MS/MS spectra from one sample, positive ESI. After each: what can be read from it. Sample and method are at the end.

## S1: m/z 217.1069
217.1064 | 100 (C10H17O5+ (precursor))
202.1115 | 3
201.0764 | 4 (C9H13O5+ (loss of CH4))
199.9967 | 3
199.0961 | 6 (C10H15O4+ (loss of H2O))
194.9436 | 81
193.9471 | 11
176.9335 | 6
174.0848 | 5
173.0810 | 86 (C8H13O4+ (loss of C2H4O))
157.0263 | 3
156.0742 | 4
155.0703 | 82 (C8H11O3+ (loss of C2H6O2))
149.0122 | 3
129.0700 | 12
129.0545 | 13 (C6H9O3+ (loss of C4H8O2))
127.0752 | 3
119.0856 | 3
111.1168 | 4 (C8H15+)
111.0440 | 60 (C6H7O2+)
104.9396 | 3
101.0598 | 12 (C5H9O2+)
97.0285 | 5 (C5H5O2+)
96.0445 | 3
95.0491 | 3
89.0598 | 17 (C4H9O2+)
85.0651 | 4 (C5H9O+)
85.0286 | 4 (C4H5O2+)
84.9597 | 6
83.0494 | 12 (C5H7O+)
81.0700 | 3
79.0545 | 4 (C6H7+)
69.0701 | 3
55.0750 | 2
55.0548 | 5 (C4H7+)
53.0643 | 2
-> [M+H]+ of C10H16O5; a weak lead is Lactone G (AA-DEG), O=C1CCCCC(=O)OCCOCCO1 or something close to it. Confidence 0.59. RT = 0.9 min.
Possible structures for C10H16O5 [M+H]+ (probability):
- Lactone G (AA-DEG), O=C1CCCCC(=O)OCCOCCO1, p=37%
- something else, p=63%

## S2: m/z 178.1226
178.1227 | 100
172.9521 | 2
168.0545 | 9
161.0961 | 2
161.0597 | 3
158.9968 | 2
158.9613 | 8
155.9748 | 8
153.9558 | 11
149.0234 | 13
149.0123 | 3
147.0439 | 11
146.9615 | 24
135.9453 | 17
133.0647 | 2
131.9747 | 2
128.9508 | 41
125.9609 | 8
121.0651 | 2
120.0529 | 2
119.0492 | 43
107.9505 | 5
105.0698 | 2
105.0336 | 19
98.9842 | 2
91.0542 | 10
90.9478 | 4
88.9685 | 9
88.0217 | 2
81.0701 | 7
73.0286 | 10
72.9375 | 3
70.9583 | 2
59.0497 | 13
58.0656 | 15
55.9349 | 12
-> Tentatively trimethyl(phenacyl)azanium, C[N+](C)(C)CC(=O)c1ccccc1 (C11H16NO, [M]+). RT = 0.9 min

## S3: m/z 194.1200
194.1176 | 100 (C11H16NO2+ (precursor))
177.1650 | 11
177.0910 | 4 (C11H13O2+ (loss of NH3))
177.0534 | 6
175.0753 | 4
170.9733 | 28
167.0699 | 11
165.0558 | 6
163.0756 | 17 (C10H11O2+ (loss of CH5N))
163.0379 | 14
149.0966 | 4 (C10H13O+ (loss of CH3NO))
149.0599 | 13 (C9H9O2+ (loss of C2H7N))
149.0120 | 5
142.9780 | 6
141.9703 | 12
138.0659 | 12
137.0602 | 5 (C8H9O2+ (loss of C3H7N))
135.1169 | 4 (C10H15+ (loss of CHNO2))
135.0441 | 46 (C8H7O2+ (loss of C3H9N))
133.0863 | 21
129.0197 | 7
121.1017 | 4 (C9H13+ (loss of C2H3NO2))
121.0646 | 5 (C8H9O+ (loss of C3H7NO))
119.0852 | 4 (C9H11+ (loss of C2H5NO2))
107.0854 | 5 (C8H11+ (loss of C3H5NO2))
107.0495 | 5 (C7H7O+ (loss of C4H9NO))
105.0698 | 4 (C8H9+ (loss of C3H7NO2))
97.0650 | 4 (C6H9O+ (loss of C5H7NO))
95.0494 | 4 (C6H7O+ (loss of C5H9NO))
93.0699 | 7 (C7H9+)
89.0598 | 81
84.9600 | 5
81.0698 | 5 (C6H9+)
59.0497 | 14 (C3H7O+)
58.0656 | 14 (C3H8N+)
56.9655 | 5
-> Likely formula C11H15NO2 ([M+H]+, ion C11H16NO2+). Confidence 0.83. RT = 1.0 min.
Possible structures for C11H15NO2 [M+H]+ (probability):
- 4-[2-(methylamino)propyl]benzoic acid, CNC(C)Cc1ccc(C(=O)O)cc1, p=11%
- something else, p=89%

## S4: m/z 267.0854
267.0840 | 32 (C13H15O6+ (precursor))
256.9390 | 3
244.8858 | 4
237.9081 | 4
235.0592 | 17 (C12H11O5+ (loss of CH4O))
220.9061 | 3
207.0659 | 12 (C11H11O4+ (loss of C2H4O2))
195.1008 | 3
194.0528 | 11
193.0495 | 100 (C10H9O4+ (loss of C3H6O2))
193.0177 | 3
165.0549 | 54 (C9H9O3+)
150.0314 | 6
137.0605 | 3
98.9843 | 4
89.0595 | 3
84.9601 | 5
74.0604 | 4
73.0288 | 5 (C3H5O2+)
61.0101 | 2
-> Likely formula C13H14O6 ([M+H]+, ion C13H15O6+). Confidence 0.72. RT = 1.0 min.
Possible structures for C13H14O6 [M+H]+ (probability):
- COC(=O)CC1OC(=O)c2c(OC)cc(OC)cc21, p=8%
- COC(=O)CC1OC(=O)c2c1ccc(OC)c2OC (in silico), p=6%
- something else, p=86%

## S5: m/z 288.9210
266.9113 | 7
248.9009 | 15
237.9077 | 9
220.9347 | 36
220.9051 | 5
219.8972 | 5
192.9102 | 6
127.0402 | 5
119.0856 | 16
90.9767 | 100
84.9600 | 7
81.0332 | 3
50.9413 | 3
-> Likely inorganic or metal-containing ion. Confidence 0.80. RT = 1.0 min

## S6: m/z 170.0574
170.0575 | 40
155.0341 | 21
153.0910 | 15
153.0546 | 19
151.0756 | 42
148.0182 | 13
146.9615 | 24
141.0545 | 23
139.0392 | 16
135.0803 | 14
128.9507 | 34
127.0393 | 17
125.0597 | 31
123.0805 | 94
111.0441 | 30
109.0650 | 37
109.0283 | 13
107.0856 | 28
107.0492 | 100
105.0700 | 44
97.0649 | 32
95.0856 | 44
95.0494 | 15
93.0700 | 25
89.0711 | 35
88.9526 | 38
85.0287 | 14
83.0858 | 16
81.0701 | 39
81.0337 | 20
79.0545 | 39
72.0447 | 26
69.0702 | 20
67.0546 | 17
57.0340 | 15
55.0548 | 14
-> Low-mass fragments fit 105.0700 C8H9+, 93.0700 C7H9+, 85.0287 C4H5O2+, 79.0545 C6H7+, 72.0447 C3H6NO+, 67.0546 C5H7+, 57.0340 C3H5O+, 55.0548 C4H7+. No confident formula. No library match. RT = 0.9 min

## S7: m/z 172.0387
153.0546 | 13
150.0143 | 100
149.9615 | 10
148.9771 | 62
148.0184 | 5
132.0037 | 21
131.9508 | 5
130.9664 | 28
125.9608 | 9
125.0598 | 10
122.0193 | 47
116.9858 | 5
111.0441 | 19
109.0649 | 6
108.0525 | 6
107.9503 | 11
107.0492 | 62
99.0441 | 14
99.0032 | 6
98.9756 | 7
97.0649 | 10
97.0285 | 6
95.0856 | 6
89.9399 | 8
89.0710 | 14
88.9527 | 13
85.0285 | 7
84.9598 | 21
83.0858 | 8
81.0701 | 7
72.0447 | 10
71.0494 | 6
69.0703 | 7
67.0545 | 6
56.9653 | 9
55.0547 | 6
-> No confident formula. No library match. RT = 0.9 min

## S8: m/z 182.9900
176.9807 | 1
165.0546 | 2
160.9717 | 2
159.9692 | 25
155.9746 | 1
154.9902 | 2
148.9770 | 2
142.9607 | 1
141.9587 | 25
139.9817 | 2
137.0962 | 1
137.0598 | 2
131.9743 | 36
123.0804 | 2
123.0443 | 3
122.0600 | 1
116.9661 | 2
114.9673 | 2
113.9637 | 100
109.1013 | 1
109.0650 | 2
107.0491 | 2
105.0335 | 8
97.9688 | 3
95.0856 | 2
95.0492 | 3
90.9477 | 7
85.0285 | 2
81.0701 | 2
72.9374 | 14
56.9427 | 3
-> Likely inorganic or metal-containing ion. Confidence 0.80. RT = 1.0 min

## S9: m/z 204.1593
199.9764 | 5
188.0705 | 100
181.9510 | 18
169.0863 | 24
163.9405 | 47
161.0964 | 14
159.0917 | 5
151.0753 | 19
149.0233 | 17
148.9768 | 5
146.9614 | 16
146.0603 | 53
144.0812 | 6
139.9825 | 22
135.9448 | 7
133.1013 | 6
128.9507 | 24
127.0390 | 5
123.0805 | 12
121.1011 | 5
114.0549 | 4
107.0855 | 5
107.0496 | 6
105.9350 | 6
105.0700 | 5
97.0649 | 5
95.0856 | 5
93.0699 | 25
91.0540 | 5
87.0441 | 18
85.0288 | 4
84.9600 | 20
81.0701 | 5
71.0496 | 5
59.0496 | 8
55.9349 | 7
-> Likely formula C10H18O3 ([M+NH4]+, ion C10H22NO3+). Some main peaks are unassigned, so the spectrum may be mixed. RT = 1.0 min

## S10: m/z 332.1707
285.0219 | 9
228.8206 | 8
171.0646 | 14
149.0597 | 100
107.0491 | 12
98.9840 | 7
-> Candidate ion formulas, none certain: C15H26NO7+ (66% of fragment height). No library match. RT = 0.8 min

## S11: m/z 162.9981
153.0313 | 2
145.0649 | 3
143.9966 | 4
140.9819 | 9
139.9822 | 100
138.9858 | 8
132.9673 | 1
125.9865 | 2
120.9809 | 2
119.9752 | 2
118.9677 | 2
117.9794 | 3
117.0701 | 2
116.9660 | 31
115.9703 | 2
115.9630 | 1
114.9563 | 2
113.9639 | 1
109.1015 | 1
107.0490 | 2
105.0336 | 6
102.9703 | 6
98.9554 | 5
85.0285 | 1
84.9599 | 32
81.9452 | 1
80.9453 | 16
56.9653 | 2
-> Likely inorganic or metal-containing ion. Confidence 0.80. RT = 0.9 min

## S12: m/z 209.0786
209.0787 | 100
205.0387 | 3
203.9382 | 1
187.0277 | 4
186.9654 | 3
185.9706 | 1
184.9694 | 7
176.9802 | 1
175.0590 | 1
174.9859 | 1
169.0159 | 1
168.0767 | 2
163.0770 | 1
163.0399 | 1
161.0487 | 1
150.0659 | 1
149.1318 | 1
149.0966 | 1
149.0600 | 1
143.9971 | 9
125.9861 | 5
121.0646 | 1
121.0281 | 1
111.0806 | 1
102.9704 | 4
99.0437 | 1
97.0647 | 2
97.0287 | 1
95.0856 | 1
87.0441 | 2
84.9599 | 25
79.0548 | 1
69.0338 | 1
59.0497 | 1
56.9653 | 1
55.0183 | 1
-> Best ion formula, uncertain: C9H14NaO4+. Another ion of the same compound would help confirm this. RT = 1.0 min

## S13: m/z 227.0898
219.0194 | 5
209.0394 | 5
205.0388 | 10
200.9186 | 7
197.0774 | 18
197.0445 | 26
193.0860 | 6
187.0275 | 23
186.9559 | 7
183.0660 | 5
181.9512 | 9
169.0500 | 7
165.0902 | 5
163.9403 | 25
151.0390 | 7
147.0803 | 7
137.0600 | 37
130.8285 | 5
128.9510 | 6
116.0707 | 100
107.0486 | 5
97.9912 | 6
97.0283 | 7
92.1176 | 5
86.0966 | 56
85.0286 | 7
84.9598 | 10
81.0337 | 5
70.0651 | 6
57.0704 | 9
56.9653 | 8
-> Low-mass fragments fit 116.0707 C5H10NO2+, 85.0286 C4H5O2+, 70.0651 C4H8N+, 57.0704 C4H9+. No confident formula. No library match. RT = 1.0 min

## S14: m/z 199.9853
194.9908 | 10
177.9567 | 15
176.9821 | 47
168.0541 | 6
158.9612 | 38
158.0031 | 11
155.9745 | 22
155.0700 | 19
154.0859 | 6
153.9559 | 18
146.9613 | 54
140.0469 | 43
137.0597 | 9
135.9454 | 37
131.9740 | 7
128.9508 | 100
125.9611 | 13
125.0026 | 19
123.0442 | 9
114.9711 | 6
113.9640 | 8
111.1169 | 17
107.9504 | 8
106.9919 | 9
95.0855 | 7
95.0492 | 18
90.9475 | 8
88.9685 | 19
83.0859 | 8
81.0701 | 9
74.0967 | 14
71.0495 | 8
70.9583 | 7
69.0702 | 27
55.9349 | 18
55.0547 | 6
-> Likely inorganic or metal-containing ion. Confidence 0.80. RT = 0.9 min

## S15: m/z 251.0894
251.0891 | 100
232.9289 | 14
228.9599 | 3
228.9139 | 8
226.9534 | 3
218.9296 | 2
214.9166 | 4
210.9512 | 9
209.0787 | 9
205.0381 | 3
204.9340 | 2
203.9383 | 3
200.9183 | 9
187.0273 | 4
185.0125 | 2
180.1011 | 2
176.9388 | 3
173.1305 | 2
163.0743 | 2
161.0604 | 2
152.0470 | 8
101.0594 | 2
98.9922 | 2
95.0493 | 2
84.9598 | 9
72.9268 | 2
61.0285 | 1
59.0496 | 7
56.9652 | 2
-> Composition C11H16NaO5+; not identified further. Another ion of the same compound would help confirm this. RT = 0.9 min

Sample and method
Acquired on: Q Exactive
Material: bedding
Run type: medium control
Title: ONR RatStudy
Accession: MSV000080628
